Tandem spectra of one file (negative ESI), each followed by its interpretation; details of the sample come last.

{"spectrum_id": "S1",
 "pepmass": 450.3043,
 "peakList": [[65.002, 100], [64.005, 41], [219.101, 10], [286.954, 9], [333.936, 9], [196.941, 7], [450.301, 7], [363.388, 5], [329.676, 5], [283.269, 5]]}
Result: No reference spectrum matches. Ranked ion formulas (unconfirmed): C22H44NO8-, score 0.37. RT 4.4 min. Collision energy 20.

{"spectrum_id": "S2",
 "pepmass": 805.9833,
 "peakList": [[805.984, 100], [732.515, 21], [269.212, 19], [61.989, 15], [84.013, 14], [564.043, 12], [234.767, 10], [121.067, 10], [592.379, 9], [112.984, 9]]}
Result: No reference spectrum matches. No formula scored well. RT 4.7 min. Collision energy 20.

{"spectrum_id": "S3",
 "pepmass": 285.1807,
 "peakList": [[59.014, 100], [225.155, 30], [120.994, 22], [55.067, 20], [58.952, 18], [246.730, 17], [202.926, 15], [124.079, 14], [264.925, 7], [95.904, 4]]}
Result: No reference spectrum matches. Ranked ion formulas (unconfirmed): C14H25N2O4-, score 0.14. The spectrum may be mixed. RT 3.4 min. Collision energy 20.

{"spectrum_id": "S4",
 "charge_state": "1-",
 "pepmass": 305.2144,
 "peakList": [[305.214, 100, "C16H33O3S- (precursor)"], [79.958, 27], [59.014, 23, "C2H3O2-"], [221.120, 5, "C10H21O3S- loss of C6H12"], [169.157, 5], [115.904, 4], [135.130, 4], [115.046, 3], [141.010, 3], [92.866, 2]]}
Result: Tentatively 1-Hexadecanesulfonic acid, CCCCCCCCCCCCCCCCS(=O)(=O)O or a related isomer (C16H34O3S, [M-H]-). Estimated probability 0.52. RT 3.6 min. Collision energy 20.
Ranked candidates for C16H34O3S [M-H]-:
  1-Hexadecanesulfonic acid, CCCCCCCCCCCCCCCCS(=O)(=O)O: 52%
  other: 48%

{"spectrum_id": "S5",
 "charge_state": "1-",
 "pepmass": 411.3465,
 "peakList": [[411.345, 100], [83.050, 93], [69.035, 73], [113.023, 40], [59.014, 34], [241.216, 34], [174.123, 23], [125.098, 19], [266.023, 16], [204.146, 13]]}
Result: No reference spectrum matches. Ranked ion formulas (unconfirmed): C25H47O4-, score 0.84. The first would be C25H48O4 as [M-H]-. Assuming C25H47O4-: fragments: 241.216 C15H29O2-, 125.098 C8H13O-, 113.023 C5H5O3-, 83.050 C5H7O-, 69.035 C4H5O-, 59.014 C2H3O2-. RT 4.7 min. Collision energy 20.

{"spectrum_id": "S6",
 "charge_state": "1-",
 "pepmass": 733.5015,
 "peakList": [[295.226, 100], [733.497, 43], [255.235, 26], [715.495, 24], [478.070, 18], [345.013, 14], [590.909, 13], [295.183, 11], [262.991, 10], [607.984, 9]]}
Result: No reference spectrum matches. Ranked ion formulas (unconfirmed): C41H69N2O9-, score 0.62. The first would be C41H70N2O9 as [M-H]-. Assuming C41H69N2O9-: peaks explained: 715.495 C41H67N2O8-, 295.183 C19H23N2O-, 255.235 C16H31O2-. Neutral losses: H2O to 715.495. RT 4.9 min. Collision energy 20.

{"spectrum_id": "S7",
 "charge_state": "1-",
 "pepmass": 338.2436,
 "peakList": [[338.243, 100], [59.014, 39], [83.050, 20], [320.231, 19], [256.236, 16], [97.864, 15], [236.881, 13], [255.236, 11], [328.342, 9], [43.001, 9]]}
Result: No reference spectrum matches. Ranked ion formulas (unconfirmed): C18H32N3O3-, score 0.48. Neutral losses: H2O to 320.231. RT 4.8 min. Collision energy 20.

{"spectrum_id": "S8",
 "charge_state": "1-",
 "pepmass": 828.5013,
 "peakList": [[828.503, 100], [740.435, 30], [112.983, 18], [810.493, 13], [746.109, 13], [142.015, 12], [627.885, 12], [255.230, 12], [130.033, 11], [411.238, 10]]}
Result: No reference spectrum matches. No formula scored well. Neutral losses: H2O to 810.493. RT 4.0 min. Collision energy 20.

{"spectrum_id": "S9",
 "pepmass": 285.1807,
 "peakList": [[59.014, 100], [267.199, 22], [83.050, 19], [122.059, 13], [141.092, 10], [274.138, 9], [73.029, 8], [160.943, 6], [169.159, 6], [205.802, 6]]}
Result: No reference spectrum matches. Ranked ion formulas (unconfirmed): C14H25N2O4-, score 0.36. The spectrum may be mixed. RT 3.7 min. Collision energy 20.

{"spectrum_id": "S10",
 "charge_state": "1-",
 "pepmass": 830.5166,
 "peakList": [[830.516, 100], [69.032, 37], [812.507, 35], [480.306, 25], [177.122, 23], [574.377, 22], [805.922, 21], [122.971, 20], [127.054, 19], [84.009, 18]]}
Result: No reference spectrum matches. No formula scored well. Neutral losses: H2O to 812.507. RT 4.5 min. Collision energy 20.

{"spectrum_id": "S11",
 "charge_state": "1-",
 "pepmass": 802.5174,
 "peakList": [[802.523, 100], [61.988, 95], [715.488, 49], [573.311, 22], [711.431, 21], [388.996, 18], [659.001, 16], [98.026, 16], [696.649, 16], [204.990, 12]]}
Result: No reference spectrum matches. No formula scored well. RT 4.8 min. Collision energy 20.

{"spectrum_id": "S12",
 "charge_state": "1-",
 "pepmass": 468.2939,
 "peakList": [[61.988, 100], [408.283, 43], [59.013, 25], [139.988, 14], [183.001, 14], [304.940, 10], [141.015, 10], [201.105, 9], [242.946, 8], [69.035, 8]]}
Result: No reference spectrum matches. Ranked ion formulas (unconfirmed): C22H47NO5PS-, score 0.20. RT 3.4 min. Collision energy 20.

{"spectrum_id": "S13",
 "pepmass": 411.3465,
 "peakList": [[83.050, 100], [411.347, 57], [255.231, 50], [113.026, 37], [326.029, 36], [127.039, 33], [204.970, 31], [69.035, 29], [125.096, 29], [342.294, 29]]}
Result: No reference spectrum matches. Ranked ion formulas (unconfirmed): C25H47O4-, score 0.52. The first would be C25H48O4 as [M-H]-. Assuming C25H47O4-: fragments: 255.231 C16H31O2-, 127.039 C6H7O3-, 125.096 C8H13O-, 113.026 C5H5O3-, 83.050 C5H7O-, 69.035 C4H5O-. RT 5.0 min. Collision energy 20.

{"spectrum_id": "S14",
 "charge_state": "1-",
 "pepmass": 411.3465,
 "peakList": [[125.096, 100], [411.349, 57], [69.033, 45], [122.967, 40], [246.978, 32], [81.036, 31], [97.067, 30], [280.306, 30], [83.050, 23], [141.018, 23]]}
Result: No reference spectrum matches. No formula scored well. RT 4.6 min. Collision energy 20.

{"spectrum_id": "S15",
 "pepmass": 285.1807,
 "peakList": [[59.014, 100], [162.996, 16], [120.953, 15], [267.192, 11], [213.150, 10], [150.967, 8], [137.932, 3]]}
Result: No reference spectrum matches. Ranked ion formulas (unconfirmed): C14H25N2O4-, score 0.17. The spectrum may be mixed. RT 3.8 min. Collision energy 20.

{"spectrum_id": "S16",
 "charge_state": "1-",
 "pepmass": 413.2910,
 "peakList": [[59.014, 100, "C2H3O2-"], [95.049, 11, "C6H7O-"], [156.991, 7], [125.073, 7], [250.286, 6], [318.777, 5], [83.012, 5, "C4H3O2-"], [379.789, 5], [255.231, 5, "C16H31O2-"], [285.170, 5, "C15H25O5-"]]}
Result: Best ion formula, uncertain: C23H41O6-. Estimated probability 0.55. RT 3.5 min. Collision energy 20.

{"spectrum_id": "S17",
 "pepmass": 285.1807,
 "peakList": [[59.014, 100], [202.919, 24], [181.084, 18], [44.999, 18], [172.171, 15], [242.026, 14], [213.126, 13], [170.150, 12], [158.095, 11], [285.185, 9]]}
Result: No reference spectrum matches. Ranked ion formulas (unconfirmed): C14H25N2O4-, score 0.11. The spectrum may be mixed. RT 4.3 min. Collision energy 20.

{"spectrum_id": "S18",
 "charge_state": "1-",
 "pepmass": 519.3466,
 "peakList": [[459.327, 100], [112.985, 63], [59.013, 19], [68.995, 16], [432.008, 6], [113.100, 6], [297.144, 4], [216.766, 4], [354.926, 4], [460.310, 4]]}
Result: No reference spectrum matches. No formula scored well. Neutral losses: C2H4O2 to 459.327. RT 4.9 min. Collision energy 20.

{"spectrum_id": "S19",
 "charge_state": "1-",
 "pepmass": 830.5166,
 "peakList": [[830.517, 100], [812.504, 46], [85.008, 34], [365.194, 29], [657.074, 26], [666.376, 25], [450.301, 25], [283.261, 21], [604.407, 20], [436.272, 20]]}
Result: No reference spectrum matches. No formula scored well. Neutral losses: H2O to 812.504. RT 4.6 min. Collision energy 20.

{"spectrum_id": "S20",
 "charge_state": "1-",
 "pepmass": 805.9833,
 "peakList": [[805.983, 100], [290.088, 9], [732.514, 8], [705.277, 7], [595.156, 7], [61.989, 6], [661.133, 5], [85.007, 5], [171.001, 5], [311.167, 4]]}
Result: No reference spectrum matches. No formula scored well. RT 4.7 min. Collision energy 20.

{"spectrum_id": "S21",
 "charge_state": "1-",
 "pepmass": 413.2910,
 "peakList": [[59.013, 100, "C2H3O2-"], [255.233, 28, "C16H31O2-"], [99.047, 13, "C5H7O2-"], [357.281, 10], [175.217, 6], [329.280, 6], [395.474, 5], [167.006, 5], [311.077, 4], [326.021, 4]]}
Result: Best ion formula, uncertain: C23H41O6-. Estimated probability 0.68. RT 3.6 min. Collision energy 20.

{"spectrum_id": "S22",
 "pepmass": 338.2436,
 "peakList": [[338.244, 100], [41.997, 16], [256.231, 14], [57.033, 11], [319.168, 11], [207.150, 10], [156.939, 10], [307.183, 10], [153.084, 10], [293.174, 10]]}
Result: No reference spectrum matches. Ranked ion formulas (unconfirmed): C18H32N3O3-, score 0.13. RT 4.5 min. Collision energy 20.

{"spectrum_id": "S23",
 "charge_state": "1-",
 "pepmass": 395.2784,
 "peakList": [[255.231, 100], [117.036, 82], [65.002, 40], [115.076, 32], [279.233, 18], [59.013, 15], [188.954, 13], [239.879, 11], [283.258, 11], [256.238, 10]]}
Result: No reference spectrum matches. Ranked ion formulas (unconfirmed): C23H39O5-, score 0.74. Assuming C23H39O5-: fragment formulas: 279.233 C18H31O2-, 255.231 C16H31O2-, 117.036 C8H5O-, 115.076 C6H11O2-, 65.002 C4HO-, 59.013 C2H3O2-. RT 3.4 min. Collision energy 20.

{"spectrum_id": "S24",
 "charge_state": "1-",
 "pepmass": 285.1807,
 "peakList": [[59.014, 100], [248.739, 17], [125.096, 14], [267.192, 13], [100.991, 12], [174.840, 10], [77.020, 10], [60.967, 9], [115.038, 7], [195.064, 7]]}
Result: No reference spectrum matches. Ranked ion formulas (unconfirmed): C14H25N2O4-, score 0.13. RT 3.8 min. Collision energy 20.

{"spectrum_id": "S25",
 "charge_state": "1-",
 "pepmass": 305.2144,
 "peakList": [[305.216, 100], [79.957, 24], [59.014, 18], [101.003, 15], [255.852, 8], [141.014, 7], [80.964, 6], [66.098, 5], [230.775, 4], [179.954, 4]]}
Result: Best ion formula, uncertain: C16H33O3S-. RT 3.5 min. Collision energy 20.

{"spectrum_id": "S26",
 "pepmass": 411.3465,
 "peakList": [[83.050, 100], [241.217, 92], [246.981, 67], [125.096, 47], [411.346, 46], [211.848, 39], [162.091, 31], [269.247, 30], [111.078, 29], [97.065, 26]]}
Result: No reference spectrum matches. No formula scored well. RT 4.5 min. Collision energy 20.

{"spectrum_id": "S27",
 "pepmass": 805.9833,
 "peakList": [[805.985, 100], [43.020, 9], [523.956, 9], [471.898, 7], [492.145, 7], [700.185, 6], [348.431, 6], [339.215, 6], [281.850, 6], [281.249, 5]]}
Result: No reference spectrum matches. No formula scored well. RT 3.9 min. Collision energy 20.

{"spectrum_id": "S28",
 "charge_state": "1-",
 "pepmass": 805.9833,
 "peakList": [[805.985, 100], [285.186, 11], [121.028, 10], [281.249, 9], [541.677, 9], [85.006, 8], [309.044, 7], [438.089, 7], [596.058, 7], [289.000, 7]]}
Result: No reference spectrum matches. No formula scored well. RT 4.1 min. Collision energy 20.

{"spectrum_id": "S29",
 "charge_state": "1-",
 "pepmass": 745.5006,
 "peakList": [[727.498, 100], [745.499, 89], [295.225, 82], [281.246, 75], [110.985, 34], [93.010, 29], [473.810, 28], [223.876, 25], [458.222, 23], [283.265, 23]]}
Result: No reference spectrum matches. No formula scored well. RT 4.8 min. Collision energy 20.

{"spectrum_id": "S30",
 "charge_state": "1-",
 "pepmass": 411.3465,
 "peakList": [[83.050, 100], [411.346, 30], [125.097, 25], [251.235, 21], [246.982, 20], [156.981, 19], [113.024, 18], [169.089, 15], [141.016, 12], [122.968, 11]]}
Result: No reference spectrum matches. Ranked ion formulas (unconfirmed): C25H47O4-, score 0.74. The first would be C25H48O4 as [M-H]-. Assuming C25H47O4-: fragments: 251.235 C17H31O-, 125.097 C8H13O-, 113.024 C5H5O3-, 83.050 C5H7O-. RT 4.8 min. Collision energy 20.

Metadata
Source given for the study: Mesocricetus auratus
Mass spectrometer: Agilent 6545 QTOF
This injection: chromatography: Reversed phase; Agilent InfinityLab Poroshell 120 EC-C18 (100 x 3mm,2.7um); material: Brain
Project: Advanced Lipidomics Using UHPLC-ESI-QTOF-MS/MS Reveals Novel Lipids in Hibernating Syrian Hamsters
